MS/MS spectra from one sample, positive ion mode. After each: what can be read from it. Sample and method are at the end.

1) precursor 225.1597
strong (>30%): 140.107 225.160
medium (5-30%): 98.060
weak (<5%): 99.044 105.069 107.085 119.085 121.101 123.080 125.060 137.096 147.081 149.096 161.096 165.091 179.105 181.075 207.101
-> Ion C12H21N2O2+, likely [M+H]+ of C12H20N2O2; structure open. Retention time: 229 s.
Fragment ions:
98.060 C5H8NO+
140.107 C8H14NO+ loss of C4H7NO
225.160 C12H21N2O2+ precursor
Ranked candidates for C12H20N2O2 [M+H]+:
1-[4-(2-oxopyrrolidin-1-yl)butyl]pyrrolidin-2-one, O=C1CCCN1CCCCN1CCCC1=O, p=0.11
N-[4-[[(E)-but-2-enoyl]amino]butyl]but-2-enamide, CC=CC(=O)NCCCCNC(=O)C=CC, p=0.06
not listed, p=0.83

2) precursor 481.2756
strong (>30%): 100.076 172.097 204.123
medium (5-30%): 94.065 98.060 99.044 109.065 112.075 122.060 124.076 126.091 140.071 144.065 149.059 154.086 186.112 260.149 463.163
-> Formula candidates: C21H41N2O10+ 0.64. Assuming C21H41N2O10+: fragments: 260.149 C12H22NO5+, 204.123 C9H18NO4+, 186.112 C9H16NO3+, 172.097 C8H14NO3+, 154.086 C8H12NO2+, 149.059 C9H9O2+, 144.065 C6H10NO3+, 140.071 C7H10NO2+, 126.091 C7H12NO+, 124.076 C7H10NO+, 122.060 C7H8NO+, 112.075 C6H10NO+, 109.065 C7H9O+, 100.076 C5H10NO+, 99.044 C5H7O2+, 98.060 C5H8NO+, 94.065 C6H8N+. Retention time: 235 s.

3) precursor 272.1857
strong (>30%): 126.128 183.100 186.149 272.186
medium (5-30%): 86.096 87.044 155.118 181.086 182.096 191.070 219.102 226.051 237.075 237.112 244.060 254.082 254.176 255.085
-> Ion formula probably C14H26NO4+. This scan alone may not settle the call. Retention time: 209 s.
Fragment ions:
86.096 C5H12N+
87.044 C4H7O2+
126.128 C8H16N+
186.149 C10H20NO2+ loss of C4H6O2
254.176 C14H24NO3+ loss of H2O
272.186 C14H26NO4+ precursor

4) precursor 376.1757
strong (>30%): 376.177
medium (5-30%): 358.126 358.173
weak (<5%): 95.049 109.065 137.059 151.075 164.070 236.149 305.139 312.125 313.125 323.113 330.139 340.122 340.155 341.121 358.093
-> Ion formula probably C20H26NO6+. Retention time: 236 s.
Fragment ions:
95.049 C6H7O+
109.065 C7H9O+
137.059 C8H9O2+
151.075 C9H11O2+
164.070 C9H10NO2+
305.139 C17H21O5+ loss of C3H5NO
340.155 C20H22NO4+ loss of 2 H2O
376.177 C20H26NO6+ precursor

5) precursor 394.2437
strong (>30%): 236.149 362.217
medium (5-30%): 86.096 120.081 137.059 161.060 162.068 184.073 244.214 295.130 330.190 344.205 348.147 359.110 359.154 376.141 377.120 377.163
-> Ion formula probably C18H36NO8+. This scan alone may not settle the call. Retention time: 230 s.
Fragment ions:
86.096 C5H12N+
120.081 C8H10N+
137.059 C8H9O2+
161.060 C10H9O2+
162.068 C10H10O2+•
236.149 C10H22NO5+
362.217 C17H32NO7+ loss of CH4O

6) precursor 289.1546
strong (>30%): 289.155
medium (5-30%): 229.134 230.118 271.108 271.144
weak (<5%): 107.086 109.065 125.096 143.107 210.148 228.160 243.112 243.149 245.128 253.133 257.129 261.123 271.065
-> Ion formula probably C16H21N2O3+. Retention time: 235 s.
Fragment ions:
107.086 C8H11+
109.065 C7H9O+
125.096 C8H13O+
143.107 C8H15O2+
229.134 C14H17N2O+ loss of C2H4O2
230.118 C14H16NO2+ loss of C2H5NO
243.112 C14H15N2O2+ loss of C2H6O
243.149 C15H19N2O+ loss of CH2O2
245.128 C14H17N2O2+ loss of C2H4O
253.133 C16H17N2O+ loss of 2 H2O
257.129 C15H17N2O2+ loss of CH4O
261.123 C14H17N2O3+ loss of C2H4
271.144 C16H19N2O2+ loss of H2O
289.155 C16H21N2O3+ precursor

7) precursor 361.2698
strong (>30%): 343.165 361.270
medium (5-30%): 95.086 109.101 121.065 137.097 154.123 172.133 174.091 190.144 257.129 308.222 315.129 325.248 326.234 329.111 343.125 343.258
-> Ion C18H37N2O5+, likely [M+H]+ of C18H36N2O5; structure open. Retention time: 236 s.
Fragment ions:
95.086 C7H11+
109.101 C8H13+
121.065 C8H9O+
137.097 C9H13O+
154.123 C9H16NO+
172.133 C9H18NO2+
174.091 C11H12NO+
190.144 C9H20NO3+
308.222 C18H30NO3+ loss of 2 H2O + NH3
325.248 C18H33N2O3+ loss of 2 H2O
343.258 C18H35N2O4+ loss of H2O
361.270 C18H37N2O5+ precursor

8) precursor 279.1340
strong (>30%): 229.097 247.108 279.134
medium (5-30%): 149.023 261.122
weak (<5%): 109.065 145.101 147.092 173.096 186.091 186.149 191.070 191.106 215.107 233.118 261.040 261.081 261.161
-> Ion C14H19N2O4+, likely [M+H]+ of C14H18N2O4; structure open. This scan alone may not settle the call. Retention time: 219 s.
Fragment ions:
149.023 C8H5O3+
229.097 C13H13N2O2+ loss of CH6O2
247.108 C13H15N2O3+ loss of CH4O
261.122 C14H17N2O3+ loss of H2O
279.134 C14H19N2O4+ precursor
Ranked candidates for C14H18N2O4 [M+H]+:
alpha-ribazole, Cc1cc2ncn(C3OC(CO)C(O)C3O)c2cc1C, p=0.34
not listed, p=0.66

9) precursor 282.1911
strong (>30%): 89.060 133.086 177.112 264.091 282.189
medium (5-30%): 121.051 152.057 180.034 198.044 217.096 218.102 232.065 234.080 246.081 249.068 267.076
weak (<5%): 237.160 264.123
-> Ion formula probably C12H28NO6+. Retention time: 217 s.
Fragment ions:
89.060 C4H9O2+
177.112 C8H17O4+
282.189 C12H28NO6+ precursor

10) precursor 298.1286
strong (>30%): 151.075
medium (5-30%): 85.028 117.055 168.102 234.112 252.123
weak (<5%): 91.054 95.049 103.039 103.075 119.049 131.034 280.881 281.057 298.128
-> [M+H]+ of C14H19NO6; a weak lead is COc1cc(CCNC(CCC(=O)O)C(=O)O)ccc1O or something close to it. Retention time: 211 s.
Fragment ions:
85.028 C4H5O2+
117.055 C5H9O3+
151.075 C9H11O2+
168.102 C9H14NO2+
234.112 C13H16NO3+ loss of CH2O2 + H2O
252.123 C13H18NO4+ loss of CH2O2
298.128 C14H20NO6+ precursor

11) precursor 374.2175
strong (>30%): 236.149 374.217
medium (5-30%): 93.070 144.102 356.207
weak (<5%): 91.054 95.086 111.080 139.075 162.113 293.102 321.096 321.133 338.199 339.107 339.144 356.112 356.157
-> Tentatively the lipid LDGTS 8:2;O (C18H31NO7, [M+H]+). Retention time: 221 s.
Fragment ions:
93.070 C7H9+
144.102 C7H14NO2+
236.149 C10H22NO5+
356.207 C18H30NO6+ loss of H2O
374.217 C18H32NO7+ precursor

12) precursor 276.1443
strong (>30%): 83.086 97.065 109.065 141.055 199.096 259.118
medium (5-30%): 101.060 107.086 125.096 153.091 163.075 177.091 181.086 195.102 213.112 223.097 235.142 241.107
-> Ion C12H22NO6+, likely [M+NH4]+ of C12H18O6; structure open. Retention time: 232 s.
Fragment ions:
83.086 C6H11+
97.065 C6H9O+
101.060 C5H9O2+
107.086 C8H11+
109.065 C7H9O+
125.096 C8H13O+
141.055 C7H9O3+
153.091 C9H13O2+
163.075 C10H11O2+
177.091 C11H13O2+ loss of CH9NO4
181.086 C10H13O3+ loss of C2H9NO3
195.102 C11H15O3+ loss of CH7NO3
199.096 C10H15O4+ loss of C2H7NO2
213.112 C11H17O4+ loss of CH5NO2
223.097 C12H15O4+ loss of 2 H2O + NH3
241.107 C12H17O5+ loss of H2O + NH3
259.118 C12H19O6+ loss of NH3

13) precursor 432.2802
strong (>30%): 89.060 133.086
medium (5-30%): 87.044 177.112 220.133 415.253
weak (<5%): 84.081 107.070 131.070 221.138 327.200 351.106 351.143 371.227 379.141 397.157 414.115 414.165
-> Likely Nonaethylene glycol, OCCOCCOCCOCCOCCOCCOCCOCCOCCO (C18H38O10, [M+NH4]+). Likely class: Organooxygen compounds. Retention time: 234 s.
Fragment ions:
87.044 C4H7O2+
89.060 C4H9O2+ from *CCOCCO
177.112 C8H17O4+ from *CCOCCOCCOCCO
220.133 C13H18NO2+
415.253 C18H39O10+ loss of NH3
Ranked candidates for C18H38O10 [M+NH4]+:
Nonaethylene glycol, OCCOCCOCCOCCOCCOCCOCCOCCOCCO, p=0.86
not listed, p=0.14

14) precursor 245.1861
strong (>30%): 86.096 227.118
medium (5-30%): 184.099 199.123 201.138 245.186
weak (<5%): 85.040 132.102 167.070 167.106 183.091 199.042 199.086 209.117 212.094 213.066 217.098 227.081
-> [M+H]+ of C12H24N2O3; a weak lead is Leucylleucine, CC(C)CC(N)C(=O)NC(CC(C)C)C(=O)O or something close to it. Likely class: Carboxylic acids and derivatives. This scan alone may not settle the call. Retention time: 212 s.
Fragment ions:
86.096 C5H12N+
245.186 C12H25N2O3+ precursor
Ranked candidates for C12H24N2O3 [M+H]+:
Leucylleucine, CC(C)CC(N)C(=O)NC(CC(C)C)C(=O)O, p=0.23
H-Leu-Ile-OH, CCC(C)C(NC(=O)C(N)CC(C)C)C(=O)O, p=0.06
not listed, p=0.71

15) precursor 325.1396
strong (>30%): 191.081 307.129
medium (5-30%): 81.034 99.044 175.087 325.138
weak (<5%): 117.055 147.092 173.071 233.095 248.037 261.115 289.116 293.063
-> Likely Quinoxalinedione + 2Methyl +, Cc1cc2[nH]c(=O)c(=O)n(CC(O)C(O)C(O)CO)c2cc1C (C15H20N2O6, [M+H]+). Likely class: Diazanaphthalenes. Retention time: 227 s.
Fragment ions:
81.034 C5H5O+
99.044 C5H7O2+
175.087 C10H11N2O+
191.081 C10H11N2O2+ from *n1c(=O)c(=O)[nH]c2cc(C)c(C)cc21
307.129 C15H19N2O5+ loss of H2O
325.138 C15H21N2O6+ precursor
Ranked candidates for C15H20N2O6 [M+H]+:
Quinoxalinedione + 2Methyl +, Cc1cc2[nH]c(=O)c(=O)n(CC(O)C(O)C(O)CO)c2cc1C, p=0.84
not listed, p=0.16

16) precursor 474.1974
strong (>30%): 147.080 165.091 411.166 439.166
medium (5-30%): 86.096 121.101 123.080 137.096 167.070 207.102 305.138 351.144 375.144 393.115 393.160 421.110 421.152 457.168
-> Ion formula probably C21H32NO11+. Retention time: 234 s.
Fragment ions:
137.096 C9H13O+
147.080 C10H11O+
165.091 C10H13O2+
167.070 C9H11O3+
207.102 C12H15O3+
305.138 C17H21O5+
351.144 C18H23O7+
375.144 C20H23O7+ loss of CH9NO4
411.166 C20H27O9+ loss of CH5NO2

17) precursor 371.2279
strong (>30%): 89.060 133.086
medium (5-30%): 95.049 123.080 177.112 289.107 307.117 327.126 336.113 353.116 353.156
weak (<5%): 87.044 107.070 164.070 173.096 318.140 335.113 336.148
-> Tentatively Octaethylene glycol, OCCOCCOCCOCCOCCOCCOCCOCCO (C16H34O9, [M+H]+). Retention time: 218 s.
Fragment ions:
87.044 C4H7O2+
89.060 C4H9O2+
95.049 C6H7O+
107.070 C4H11O3+
173.096 C12H13O+
177.112 C8H17O4+
Ranked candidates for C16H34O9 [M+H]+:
Octaethylene glycol, OCCOCCOCCOCCOCCOCCOCCOCCO, p=0.62
not listed, p=0.38

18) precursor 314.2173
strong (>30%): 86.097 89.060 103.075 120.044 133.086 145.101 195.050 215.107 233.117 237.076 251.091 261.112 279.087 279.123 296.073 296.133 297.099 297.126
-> Ion formula C13H32NO7+; adduct and structure open. This scan alone may not settle the call. Retention time: 224 s.

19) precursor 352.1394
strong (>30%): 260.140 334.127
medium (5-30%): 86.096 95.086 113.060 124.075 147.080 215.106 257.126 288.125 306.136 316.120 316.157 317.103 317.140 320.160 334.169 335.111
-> Formula candidates: C17H22NO7+ 0.91. Top candidate: [M+H]+ of C17H21NO7. Assuming C17H22NO7+: main product ions: 334.127 C17H20NO6+, 317.103 C17H17O6+, 215.106 C14H15O2+, 147.080 C10H11O+, 124.075 C7H10NO+, 113.060 C6H9O2+, 95.086 C7H11+, 86.096 C5H12N+. Mass differences fit H2O + NH3 to 317.103. Retention time: 221 s.

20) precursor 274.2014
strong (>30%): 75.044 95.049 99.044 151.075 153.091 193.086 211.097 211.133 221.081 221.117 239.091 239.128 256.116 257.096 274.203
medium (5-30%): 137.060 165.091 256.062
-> Ion formula probably C14H28NO4+. Retention time: 219 s.

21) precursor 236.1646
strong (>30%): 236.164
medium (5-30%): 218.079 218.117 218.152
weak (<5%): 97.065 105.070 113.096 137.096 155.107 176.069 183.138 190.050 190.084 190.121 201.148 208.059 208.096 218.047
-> Ion formula probably C14H22NO2+. Retention time: 212 s.

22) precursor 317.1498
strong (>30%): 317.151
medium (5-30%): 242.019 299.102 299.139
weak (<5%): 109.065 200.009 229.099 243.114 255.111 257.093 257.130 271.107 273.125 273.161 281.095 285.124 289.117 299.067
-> Ion formula probably C17H21N2O4+. Another ion of the same compound would help confirm this. Retention time: 207 s.

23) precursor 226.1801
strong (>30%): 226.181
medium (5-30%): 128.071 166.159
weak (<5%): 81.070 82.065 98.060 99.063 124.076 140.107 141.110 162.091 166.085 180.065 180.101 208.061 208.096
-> Ion formula probably C13H24NO2+. Retention time: 229 s.
Fragment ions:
82.065 C5H8N+
98.060 C5H8NO+
124.076 C7H10NO+
128.071 C6H10NO2+ loss of C7H14
140.107 C8H14NO+ loss of C5H10O
166.159 C11H20N+ loss of C2H4O2
226.181 C13H24NO2+ precursor

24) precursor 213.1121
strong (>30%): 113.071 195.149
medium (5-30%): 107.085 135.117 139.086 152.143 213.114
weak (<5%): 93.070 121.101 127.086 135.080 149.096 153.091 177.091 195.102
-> Ion formula C11H17O4+; adduct and structure open. This scan alone may not settle the call. Much of the strong signal is not assigned to this ion. Retention time: 233 s.

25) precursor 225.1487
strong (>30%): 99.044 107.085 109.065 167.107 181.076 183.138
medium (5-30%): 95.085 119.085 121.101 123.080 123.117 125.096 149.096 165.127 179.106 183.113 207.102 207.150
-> Ion C13H21O3+, likely [M+H]+ of C13H20O3; structure open. Retention time: 222 s.
Fragment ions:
95.085 C7H11+
99.044 C5H7O2+
107.085 C8H11+
109.065 C7H9O+
119.085 C9H11+
123.117 C9H15+
125.096 C8H13O+
149.096 C10H13O+ loss of C3H8O2
165.127 C11H17O+ loss of C2H4O2
167.107 C10H15O2+ loss of C3H6O
179.106 C11H15O2+ loss of C2H6O
183.138 C11H19O2+ loss of C2H2O

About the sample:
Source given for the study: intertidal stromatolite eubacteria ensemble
Acquired on: Q Exactive
Preparation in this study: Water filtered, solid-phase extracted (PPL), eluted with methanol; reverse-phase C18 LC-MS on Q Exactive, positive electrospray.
Material: pool water (dissolved organic matter)
Site: S8
Extract: methanol (100%)
Setting: stromatolite barrage pool
Method: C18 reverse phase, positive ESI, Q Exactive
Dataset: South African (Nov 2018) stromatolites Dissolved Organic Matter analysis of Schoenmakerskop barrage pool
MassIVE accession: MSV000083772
